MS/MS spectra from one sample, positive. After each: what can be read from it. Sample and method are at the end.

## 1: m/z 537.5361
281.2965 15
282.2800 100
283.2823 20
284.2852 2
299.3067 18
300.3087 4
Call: [M+H]+ of C34H68N2O2; a weak lead is N-[2-(hexadecanoylamino)ethyl]hexadecanamide, CCCCCCCCCCCCCCCC(=O)NCCNC(=O)CCCCCCCCCCCCCCC or something close to it. Confidence 0.68. Retention time: 11.9 min.
Chance of each structure for C34H68N2O2 [M+H]+: N-[2-(hexadecanoylamino)ethyl]hexadecanamide, CCCCCCCCCCCCCCCC(=O)NCCNC(=O)CCCCCCCCCCCCCCC: 0.68; none of these: 0.32
Peak assignments: 281.2965 C18H37N2+; 282.2800 C18H36NO+; 299.3067 C18H39N2O+

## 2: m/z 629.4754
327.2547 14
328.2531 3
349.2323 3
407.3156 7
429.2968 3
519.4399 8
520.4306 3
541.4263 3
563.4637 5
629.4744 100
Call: Tentative composition C37H66NaO6+. Retention time: 11.8 min.
Peak assignments: 327.2547 C19H35O4+; 407.3156 C23H44NaO4+; 519.4399 C31H60NaO4+; 520.4306 C36H56O2+•; 629.4744 C37H66NaO6+ precursor

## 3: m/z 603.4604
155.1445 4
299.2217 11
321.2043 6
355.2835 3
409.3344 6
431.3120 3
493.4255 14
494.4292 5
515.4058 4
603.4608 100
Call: Tentative composition C35H64NaO6+. Retention time: 11.8 min.
Peak assignments: 155.1445 C10H19O+; 321.2043 C17H30NaO4+; 355.2835 C19H40NaO4+; 409.3344 C25H45O4+; 603.4608 C35H64NaO6+ precursor

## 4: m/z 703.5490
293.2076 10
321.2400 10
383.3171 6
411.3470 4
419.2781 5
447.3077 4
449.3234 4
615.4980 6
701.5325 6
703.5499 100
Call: Formula: undetermined. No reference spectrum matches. Retention time: 12.2 min.

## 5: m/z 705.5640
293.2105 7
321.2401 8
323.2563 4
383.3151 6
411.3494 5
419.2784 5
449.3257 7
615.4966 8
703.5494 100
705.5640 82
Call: Tentative composition C41H78NaO7+. A better scan would help confirm this. Retention time: 12.1 min.

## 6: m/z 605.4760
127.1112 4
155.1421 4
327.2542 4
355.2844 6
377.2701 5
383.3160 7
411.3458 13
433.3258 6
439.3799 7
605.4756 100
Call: Likely formula C35H66O6 ([M+Na]+, ion C35H66NaO6+). A better scan would help confirm this. Confidence 0.92. Retention time: 12.2 min.
Peak assignments: 327.2542 C19H35O4+; 355.2844 C19H40NaO4+; 411.3458 C23H48NaO4+; 439.3799 C27H51O4+; 605.4756 C35H66NaO6+ precursor

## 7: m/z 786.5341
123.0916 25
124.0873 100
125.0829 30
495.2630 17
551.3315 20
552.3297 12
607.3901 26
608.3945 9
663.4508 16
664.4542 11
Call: By mass alone: 125.0829 C5H9N4+, 124.0873 C6H10N3+, 123.0916 C7H11N2+. Formula: undetermined. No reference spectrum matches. Retention time: 11.7 min.

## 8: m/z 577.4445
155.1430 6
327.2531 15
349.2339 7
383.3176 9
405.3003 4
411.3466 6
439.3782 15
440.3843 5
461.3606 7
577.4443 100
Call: Tentative composition C33H62NaO6+. Retention time: 11.7 min.
Peak assignments: 155.1430 C10H19O+; 327.2531 C17H36NaO4+; 383.3176 C23H43O4+; 405.3003 C23H42NaO4+; 411.3466 C23H48NaO4+; 439.3782 C25H52NaO4+; 461.3606 C27H50NaO4+; 577.4443 C33H62NaO6+ precursor

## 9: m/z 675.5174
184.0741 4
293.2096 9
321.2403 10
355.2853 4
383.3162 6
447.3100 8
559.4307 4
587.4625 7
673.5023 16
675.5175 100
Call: The ion is C39H72NaO7+. Confidence 0.91. Retention time: 11.5 min.
Peak assignments: 184.0741 C9H12O4+•; 293.2096 C16H30NaO3+; 321.2403 C18H34NaO3+; 355.2853 C21H39O4+; 447.3100 C25H44NaO5+; 675.5175 C39H72NaO7+ precursor

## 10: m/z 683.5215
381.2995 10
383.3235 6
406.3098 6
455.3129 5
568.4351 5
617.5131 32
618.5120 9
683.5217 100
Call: Likely inorganic or metal-containing ion. Confidence 0.80. Retention time: 12.5 min.

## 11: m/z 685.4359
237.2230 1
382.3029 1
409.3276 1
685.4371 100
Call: The ion is C42H63NaO4P+. Another ion of the same compound would help confirm this. Retention time: 11.7 min.

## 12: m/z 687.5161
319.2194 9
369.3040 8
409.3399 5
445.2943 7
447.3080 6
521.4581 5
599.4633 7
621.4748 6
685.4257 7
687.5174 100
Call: Tentative composition C40H72NaO7+. A better scan would help confirm this. Retention time: 11.4 min.

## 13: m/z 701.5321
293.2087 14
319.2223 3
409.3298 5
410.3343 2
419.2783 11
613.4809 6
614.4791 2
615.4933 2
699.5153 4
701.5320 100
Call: Tentative composition C41H74NaO7+. Retention time: 11.6 min.

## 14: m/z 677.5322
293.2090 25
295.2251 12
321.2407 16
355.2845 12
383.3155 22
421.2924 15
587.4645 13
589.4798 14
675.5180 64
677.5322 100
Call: Tentative composition C39H74NaO7+. Retention time: 11.6 min.

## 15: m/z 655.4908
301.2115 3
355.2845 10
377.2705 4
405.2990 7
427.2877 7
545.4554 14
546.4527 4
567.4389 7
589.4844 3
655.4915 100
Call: Likely formula C39H68O6 ([M+Na]+, ion C39H68NaO6+). Likely class: Glycerolipids. A better scan would help confirm this. Confidence 0.77. Retention time: 12.0 min.
Peak assignments: 377.2705 C23H37O4+; 405.2990 C23H42NaO4+; 545.4554 C33H62NaO4+; 567.4389 C35H60NaO4+ (loss of C4H8O2); 655.4915 C39H68NaO6+ precursor

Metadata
Source given for the study: food metagenome
Acquired on: maXis
Extract: ethanol
Material: yogurt
Method: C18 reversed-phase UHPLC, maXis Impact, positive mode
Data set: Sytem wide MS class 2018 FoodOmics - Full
